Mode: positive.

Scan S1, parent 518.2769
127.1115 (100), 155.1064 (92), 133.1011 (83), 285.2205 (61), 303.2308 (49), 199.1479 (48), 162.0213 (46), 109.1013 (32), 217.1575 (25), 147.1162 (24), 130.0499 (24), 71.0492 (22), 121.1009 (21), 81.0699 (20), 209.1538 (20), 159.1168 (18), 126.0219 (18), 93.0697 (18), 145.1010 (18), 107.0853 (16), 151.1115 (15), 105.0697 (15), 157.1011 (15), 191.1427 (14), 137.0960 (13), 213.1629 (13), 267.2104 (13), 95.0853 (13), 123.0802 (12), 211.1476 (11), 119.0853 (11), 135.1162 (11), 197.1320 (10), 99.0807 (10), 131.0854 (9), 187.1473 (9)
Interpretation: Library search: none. Tentative formulas, best first: C25H44NO8S+ 0.61. Under C25H44NO8S+: fragment formulas: 303.2308 C20H31O2+, 285.2205 C20H29O+, 267.2104 C20H27+, 217.1575 C15H21O+, 213.1629 C16H21+, 211.1476 C16H19+, 209.1538 C13H21O2+, 199.1479 C15H19+, 197.1320 C15H17+, 191.1427 C13H19O+, 187.1473 C14H19+, 162.0213 C5H8NO3S+, 159.1168 C12H15+, 157.1011 C12H13+, 155.1064 C9H15O2+, 151.1115 C10H15O+, 147.1162 C11H15+, 145.1010 C11H13+, 137.0960 C9H13O+, 135.1162 C10H15+, 133.1011 C10H13+, 131.0854 C10H11+, 130.0499 C5H8NO3+, 127.1115 C8H15O+, 126.0219 C2H8NO3S+, 123.0802 C8H11O+, 121.1009 C9H13+, 119.0853 C9H11+, 109.1013 C8H13+, 107.0853 C8H11+, 105.0697 C8H9+, 99.0807 C6H11O+, 95.0853 C7H11+, 93.0697 C7H9+, 81.0699 C6H9+, 71.0492 C4H7O+. Elutes at 545 s.

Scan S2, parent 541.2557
461.3000 (100, C26H41N2O5+ (SO3 lost)), 541.2598 (31, C26H41N2O8S+ precursor), 415.2944 (15, C25H39N2O3+ (CH2O5S lost)), 84.0792 (15), 495.2507 (4, C25H39N2O6S+ (CH2O2 lost))
Interpretation: Best ion formula, uncertain: C26H41N2O8S+. Estimated probability 0.58. Elutes at 546 s.

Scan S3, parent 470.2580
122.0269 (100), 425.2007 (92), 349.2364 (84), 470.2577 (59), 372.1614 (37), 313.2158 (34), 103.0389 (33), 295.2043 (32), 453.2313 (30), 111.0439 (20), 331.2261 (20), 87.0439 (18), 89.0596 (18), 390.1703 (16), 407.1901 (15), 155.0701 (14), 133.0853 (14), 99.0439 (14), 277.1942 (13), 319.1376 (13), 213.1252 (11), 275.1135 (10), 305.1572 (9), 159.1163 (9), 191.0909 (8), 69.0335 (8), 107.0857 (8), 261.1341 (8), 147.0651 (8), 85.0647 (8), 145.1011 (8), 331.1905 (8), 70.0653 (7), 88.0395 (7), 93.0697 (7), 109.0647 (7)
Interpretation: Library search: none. No confident formula. Losses from the precursor: NH3 to 453.2313, C2H7N to 425.2007. By mass alone: 159.1163 C12H15+, 155.0701 C8H11O3+, 147.0651 C6H11O4+, 145.1011 C11H13+, 111.0439 C6H7O2+, 109.0647 C7H9O+, 107.0857 C8H11+, 103.0389 C4H7O3+, 99.0439 C5H7O2+, 93.0697 C7H9+, 89.0596 C4H9O2+, 88.0395 C3H6NO2+, 87.0439 C4H7O2+, 85.0647 C5H9O+, 70.0653 C4H8N+, 69.0335 C4H5O+. Elutes at 543 s.

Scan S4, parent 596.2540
462.2659 (100), 337.2515 (72, C24H33O+), 319.2412 (38, C24H31+), 126.0217 (36, C2H8NO3S+), 450.2657 (18, C25H40NO4S+ (CH6O6S lost)), 227.1424 (13, C16H19O+), 480.2743 (11), 209.1317 (11, C16H17+), 208.0633 (8, C7H14NO4S+), 199.1480 (5, C15H19+), 159.1168 (5, C12H15+), 213.1636 (5, C16H21+), 227.1779 (5), 353.2467 (5, C24H33O2+), 498.2851 (5), 145.1010 (4, C11H13+)
Interpretation: Composition C26H46NO10S2+; not identified further. Class: Steroids and steroid derivatives. Estimated probability 0.96. Elutes at 544 s.

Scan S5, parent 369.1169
177.0543 (100, C10H9O3+ (C7H12O6 lost)), 253.1948 (47), 193.1225 (31, C12H17O2+ (C5H4O7 lost)), 175.1120 (31, C12H15O+ (C5H6O8 lost)), 147.1165 (27, C11H15+), 133.1011 (20, C10H13+), 271.2044 (19), 119.0854 (19, C9H11+), 271.1683 (19), 81.0698 (19, C6H9+), 351.1586 (17), 107.0854 (17, C8H11+), 141.0185 (17, C6H5O4+), 181.1216 (17, C11H17O2+ (C6H4O7 lost)), 351.2296 (16), 163.1119 (16, C11H15O+), 95.0854 (15, C7H11+), 131.0852 (15, C10H11+), 171.1167 (15, C13H15+ (C4H6O9 lost)), 161.1316 (15, C12H17+), 159.1169 (14, C12H15+), 123.0803 (14, C8H11O+), 109.1009 (14, C8H13+), 137.0960 (13, C9H13O+), 121.0643 (13, C8H9O+), 183.1010 (12, C10H15O3+ (C7H6O6 lost)), 157.1009 (12, C12H13+), 135.0798 (12, C9H11O+), 135.1165 (11, C10H15+), 145.1012 (11, C11H13+), 81.0334 (11, C5H5O+), 248.0956 (10), 105.0698 (10, C8H9+), 99.0443 (10, C5H7O2+), 197.1335 (10), 109.0650 (10, C7H9O+)
Interpretation: Ion C17H21O9+, likely [M+H]+ of C17H20O9; structure open. Estimated probability 0.73. Elutes at 548 s.

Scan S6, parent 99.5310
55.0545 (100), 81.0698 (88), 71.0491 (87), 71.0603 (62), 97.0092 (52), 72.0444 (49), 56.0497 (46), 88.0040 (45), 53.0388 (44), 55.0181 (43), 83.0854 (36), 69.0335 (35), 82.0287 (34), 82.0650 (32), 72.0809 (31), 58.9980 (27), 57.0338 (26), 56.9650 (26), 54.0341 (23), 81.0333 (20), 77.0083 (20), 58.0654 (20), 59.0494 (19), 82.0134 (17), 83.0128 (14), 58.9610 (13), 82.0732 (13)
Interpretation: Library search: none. No confident formula. Elutes at 544 s.

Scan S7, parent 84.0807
56.0497 (100, C3H6N+ (C2H4 lost)), 84.0807 (50, C5H10N+ precursor), 74.1323 (16)
Interpretation: Ion C5H10N+, likely [M+H]+ of C5H9N; structure open. A better scan would help confirm this. Estimated probability 0.82. Elutes at 549 s.

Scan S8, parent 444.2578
444.2580 (100, C22H38NO8+ precursor), 265.1428 (16, C15H21O4+ (C7H17NO4 lost)), 247.1322 (11), 60.0809 (3, C3H10N+), 221.1166 (3, C13H17O3+), 269.1890 (3, C19H25O+ (C3H13NO7 lost)), 219.1374 (2, C14H19O2+), 229.1219 (2, C15H17O2+), 144.1016 (2, C7H14NO2+), 317.2107 (2, C20H29O3+ (C2H9NO5 lost)), 367.1748 (2, C19H27O7+ (C3H11NO lost)), 205.1222 (2, C13H17O2+), 85.0282 (1, C4H5O2+), 237.1479 (1, C14H21O3+), 60.0445 (1, C2H6NO+), 331.1523 (1, C19H23O5+ (C3H15NO3 lost)), 328.2280 (1), 177.0908 (1, C11H13O2+), 346.2388 (1), 71.0489 (1, C4H7O+), 167.0704 (1, C9H11O3+), 201.1267 (1, C14H17O+), 187.1115 (1, C13H15O+), 349.1616 (1), 364.2148 (1), 299.1997 (1, C20H27O2+ (C2H11NO6 lost))
Interpretation: Best ion formula, uncertain: C22H38NO8+. Estimated probability 0.76. Elutes at 543 s.

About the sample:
Sample origin: Homo sapiens
Preparation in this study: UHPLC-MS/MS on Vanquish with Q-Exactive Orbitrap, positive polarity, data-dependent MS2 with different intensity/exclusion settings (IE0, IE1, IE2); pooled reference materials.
Run details: material: meconium; method: LC-MS/MS positive, data-dependent MS2 setting IE2
Data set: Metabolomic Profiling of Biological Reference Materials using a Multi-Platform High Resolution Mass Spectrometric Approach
Tags: Metabolomics, Biofluid
